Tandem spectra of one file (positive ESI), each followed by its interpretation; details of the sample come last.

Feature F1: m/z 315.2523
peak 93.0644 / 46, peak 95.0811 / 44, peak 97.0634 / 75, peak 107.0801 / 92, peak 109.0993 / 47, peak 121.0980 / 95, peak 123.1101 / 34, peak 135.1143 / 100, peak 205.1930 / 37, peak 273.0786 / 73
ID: Tentative composition C18H35O4+. Much of the strong signal is not assigned to this ion. Observed at 4.7 min.

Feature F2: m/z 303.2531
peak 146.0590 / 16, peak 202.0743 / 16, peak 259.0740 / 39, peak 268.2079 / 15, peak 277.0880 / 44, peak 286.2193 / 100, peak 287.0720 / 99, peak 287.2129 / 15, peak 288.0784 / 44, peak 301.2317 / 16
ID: Tentative composition C17H35O4+. A better scan would help confirm this. Much of the strong signal is not assigned to this ion. Observed at 4.8 min.

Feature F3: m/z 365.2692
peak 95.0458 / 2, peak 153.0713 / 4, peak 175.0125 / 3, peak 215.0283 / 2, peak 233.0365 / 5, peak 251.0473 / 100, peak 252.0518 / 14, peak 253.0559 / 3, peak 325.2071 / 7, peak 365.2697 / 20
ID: Composition C20H38NaO4+; not identified further. Another ion of the same compound would help confirm this. Much of the strong signal is not assigned to this ion. Observed at 5.1 min.

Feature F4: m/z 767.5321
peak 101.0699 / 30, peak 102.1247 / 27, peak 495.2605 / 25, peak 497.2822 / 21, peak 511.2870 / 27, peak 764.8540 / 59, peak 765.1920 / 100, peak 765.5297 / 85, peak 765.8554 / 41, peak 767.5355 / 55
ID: Fragments with one fitting formula: 101.0699 C4H9N2O+. Formula: undetermined. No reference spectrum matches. Observed at 7.1 min.

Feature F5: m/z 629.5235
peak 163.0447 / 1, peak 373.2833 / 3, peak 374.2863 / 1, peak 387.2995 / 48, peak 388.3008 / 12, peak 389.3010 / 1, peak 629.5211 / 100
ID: Tentative composition C37H70N2NaO4+. Observed at 7.7 min.
Peak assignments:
373.2833 = C21H38N2NaO2+
387.2995 = C22H40N2NaO2+
629.5211 = C37H70N2NaO4+ (precursor)

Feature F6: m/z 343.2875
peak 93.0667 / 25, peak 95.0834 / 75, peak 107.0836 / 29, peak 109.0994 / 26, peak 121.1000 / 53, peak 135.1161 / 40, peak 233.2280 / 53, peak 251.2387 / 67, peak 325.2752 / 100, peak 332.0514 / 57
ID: Tentative composition C20H39O4+. Another ion of the same compound would help confirm this. Observed at 5.1 min.
Peak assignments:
107.0836 = C8H11+
109.0994 = C8H13+
121.1000 = C9H13+
135.1161 = C10H15+
233.2280 = C17H29+
251.2387 = C17H31O+ loss of C3H8O3
325.2752 = C20H37O3+ loss of H2O

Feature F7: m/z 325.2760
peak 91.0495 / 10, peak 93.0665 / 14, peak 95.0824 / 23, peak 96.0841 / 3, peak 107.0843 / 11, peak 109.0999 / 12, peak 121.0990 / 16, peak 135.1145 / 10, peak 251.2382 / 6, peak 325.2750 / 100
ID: Tentative composition C20H37O3+. Observed at 5.1 min.

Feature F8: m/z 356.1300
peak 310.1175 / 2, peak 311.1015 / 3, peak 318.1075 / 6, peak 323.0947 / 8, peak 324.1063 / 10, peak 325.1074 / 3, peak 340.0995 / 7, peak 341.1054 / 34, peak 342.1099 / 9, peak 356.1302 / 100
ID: Tentative composition C23H18NO3+. Observed at 4.6 min.
Peak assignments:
340.0995 = C22H14NO3+ loss of CH4
356.1302 = C23H18NO3+ (precursor)

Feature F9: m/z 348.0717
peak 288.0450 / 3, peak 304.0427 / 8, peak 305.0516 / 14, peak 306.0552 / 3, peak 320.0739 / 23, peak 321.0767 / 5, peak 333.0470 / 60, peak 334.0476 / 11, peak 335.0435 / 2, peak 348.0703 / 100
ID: Losses from the precursor: CO to 320.0739. Candidate ion formulas, none certain: C14H15NNaO8+ 0.16. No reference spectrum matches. Observed at 4.7 min.

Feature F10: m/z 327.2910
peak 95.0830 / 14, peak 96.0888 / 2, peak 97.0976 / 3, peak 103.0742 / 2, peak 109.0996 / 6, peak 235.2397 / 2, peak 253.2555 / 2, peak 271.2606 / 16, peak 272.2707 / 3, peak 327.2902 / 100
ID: Tentative composition C20H39O3+. Another ion of the same compound would help confirm this. Observed at 5.5 min.
Peak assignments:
103.0742 = C5H11O2+
109.0996 = C8H13+
235.2397 = C17H31+ loss of C3H8O3
253.2555 = C17H33O+ loss of C3H6O2
271.2606 = C17H35O2+ loss of C3H4O
327.2902 = C20H39O3+ (precursor)

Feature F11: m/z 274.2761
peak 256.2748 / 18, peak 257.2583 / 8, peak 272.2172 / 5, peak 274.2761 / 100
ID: Tentative composition C16H36NO2+. Observed at 6.9 min.

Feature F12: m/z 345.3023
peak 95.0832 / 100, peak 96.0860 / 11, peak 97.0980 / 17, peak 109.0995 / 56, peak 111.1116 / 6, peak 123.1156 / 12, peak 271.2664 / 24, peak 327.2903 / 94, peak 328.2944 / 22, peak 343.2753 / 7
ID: Tentative composition C20H41O4+. Observed at 5.5 min.

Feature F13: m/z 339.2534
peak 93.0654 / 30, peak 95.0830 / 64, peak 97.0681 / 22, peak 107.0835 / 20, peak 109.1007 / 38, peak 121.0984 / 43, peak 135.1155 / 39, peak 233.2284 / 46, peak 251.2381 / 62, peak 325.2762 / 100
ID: Tentative composition C18H36NaO4+. Another ion of the same compound would help confirm this. Observed at 5.1 min.
Peak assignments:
109.1007 = C8H13+
233.2284 = C17H29+
251.2381 = C17H31O+ loss of CH5NaO3

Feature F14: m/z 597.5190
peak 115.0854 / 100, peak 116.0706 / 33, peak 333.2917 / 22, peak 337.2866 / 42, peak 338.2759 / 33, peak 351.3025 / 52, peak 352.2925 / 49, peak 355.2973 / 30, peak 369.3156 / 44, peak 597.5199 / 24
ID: C35H69N2O5+; most likely C35H68N2O5 as [M+H]+. No structure assigned. Observed at 5.8 min.
Candidates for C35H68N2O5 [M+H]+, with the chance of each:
CCCCCCCCCCCCCC(=O)OC(CCCCCCCCCCCCC)CC(=O)NC(CCCN)C(=O)O (in silico): 12%
other: 88%
Peak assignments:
115.0854 = C5H11N2O+
116.0706 = C5H10NO2+
337.2866 = C20H37N2O2+
351.3025 = C21H39N2O2+
355.2973 = C20H39N2O3+
597.5199 = C35H69N2O5+ (precursor)

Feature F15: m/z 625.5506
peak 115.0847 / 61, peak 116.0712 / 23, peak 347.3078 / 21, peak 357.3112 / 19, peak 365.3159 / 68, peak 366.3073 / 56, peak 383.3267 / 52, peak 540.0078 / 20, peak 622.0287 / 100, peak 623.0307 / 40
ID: Composition C37H73N2O5+; not identified further. Class: Carboxylic acids and derivatives. Observed at 6.3 min.
Peak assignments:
115.0847 = C5H11N2O+
116.0712 = C5H10NO2+
357.3112 = C20H41N2O3+
365.3159 = C22H41N2O2+
383.3267 = C22H43N2O3+

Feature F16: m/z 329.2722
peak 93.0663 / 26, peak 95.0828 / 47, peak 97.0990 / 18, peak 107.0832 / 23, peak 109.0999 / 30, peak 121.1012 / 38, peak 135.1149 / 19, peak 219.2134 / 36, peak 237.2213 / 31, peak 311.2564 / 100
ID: C19H37O4+; most likely C19H36O4 as [M+H]+. No structure assigned. Class: Glycerolipids. Observed at 4.8 min.
Peak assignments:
109.0999 = C8H13+
121.1012 = C9H13+
135.1149 = C10H15+
237.2213 = C16H29O+ loss of C3H8O3
311.2564 = C19H35O3+ loss of H2O

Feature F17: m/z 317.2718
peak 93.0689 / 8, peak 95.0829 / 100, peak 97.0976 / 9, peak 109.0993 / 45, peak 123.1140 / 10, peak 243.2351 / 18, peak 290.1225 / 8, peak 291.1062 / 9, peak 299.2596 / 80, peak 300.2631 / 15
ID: Composition C18H37O4+; not identified further. Observed at 5.0 min.

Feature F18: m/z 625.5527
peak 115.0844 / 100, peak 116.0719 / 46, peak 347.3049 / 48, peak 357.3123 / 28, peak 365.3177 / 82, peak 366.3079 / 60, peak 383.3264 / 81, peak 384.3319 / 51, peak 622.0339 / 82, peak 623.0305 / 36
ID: Composition C37H73N2O5+; not identified further. Class: Carboxylic acids and derivatives. Observed at 7.1 min.
Peak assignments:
116.0719 = C5H10NO2+
357.3123 = C20H41N2O3+
365.3177 = C22H41N2O2+
383.3264 = C22H43N2O3+

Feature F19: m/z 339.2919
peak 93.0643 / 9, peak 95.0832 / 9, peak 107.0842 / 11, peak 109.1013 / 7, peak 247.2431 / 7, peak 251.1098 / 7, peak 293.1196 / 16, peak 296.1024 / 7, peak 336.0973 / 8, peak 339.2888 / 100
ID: Tentative composition C21H39O3+. Observed at 5.4 min.

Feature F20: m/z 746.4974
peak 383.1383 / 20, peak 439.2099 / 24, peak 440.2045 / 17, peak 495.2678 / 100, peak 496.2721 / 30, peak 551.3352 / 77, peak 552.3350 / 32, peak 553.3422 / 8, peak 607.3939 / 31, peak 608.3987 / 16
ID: Candidate ion formulas, none certain: C39H73NO10P+ 0.18. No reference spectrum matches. Observed at 7.2 min.

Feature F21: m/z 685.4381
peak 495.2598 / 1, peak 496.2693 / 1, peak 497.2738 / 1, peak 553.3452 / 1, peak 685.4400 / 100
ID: Likely Tris(2,4-di-tert-butylphenyl)phosphate, CC(C)(C)c1ccc(OP(=O)(Oc2ccc(C(C)(C)C)cc2C(C)(C)C)Oc2ccc(C(C)(C)C)cc2C(C)(C)C)c(C(C)(C)C)c1 (C42H63O4P, [M+Na]+). Another ion of the same compound would help confirm this. Observed at 7.1 min.
Peak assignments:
497.2738 = C28H43NaO4P+
685.4400 = C42H63NaO4P+ (precursor)

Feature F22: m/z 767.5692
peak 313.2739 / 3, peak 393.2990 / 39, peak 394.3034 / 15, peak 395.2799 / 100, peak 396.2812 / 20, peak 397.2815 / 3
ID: Tentative composition C42H80NaO10+. Observed at 5.7 min.

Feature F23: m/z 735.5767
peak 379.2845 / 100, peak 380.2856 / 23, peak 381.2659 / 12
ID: Tentative composition C42H80NaO8+. Observed at 5.4 min.
Peak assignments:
381.2659 = C22H37O5+

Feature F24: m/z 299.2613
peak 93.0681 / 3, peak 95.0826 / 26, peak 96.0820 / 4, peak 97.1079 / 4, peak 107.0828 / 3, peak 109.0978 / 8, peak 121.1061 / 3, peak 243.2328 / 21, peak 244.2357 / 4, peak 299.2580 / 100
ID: Tentative composition C18H35O3+. Observed at 4.9 min.

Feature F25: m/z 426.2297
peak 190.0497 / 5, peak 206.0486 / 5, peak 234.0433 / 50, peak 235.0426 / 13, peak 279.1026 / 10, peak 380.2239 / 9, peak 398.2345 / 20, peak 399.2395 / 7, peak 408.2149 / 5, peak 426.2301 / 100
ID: Losses from the precursor: H2O to 408.2149, CO to 398.2345, CH2O2 to 380.2239. Formula: undetermined. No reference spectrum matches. Observed at 4.5 min.

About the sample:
Organism: Streptomyces sp. QL37
Instrument: microTOF LC
Preparation in this study: Culture extracts diluted 1:10 and analysed by microTOF LC-MS; media controls diluted 1:10 or 1:100.
Genotype: knockout of lugOIV
Medium: R5 medium
Title: Streptomyces species QL37 standards
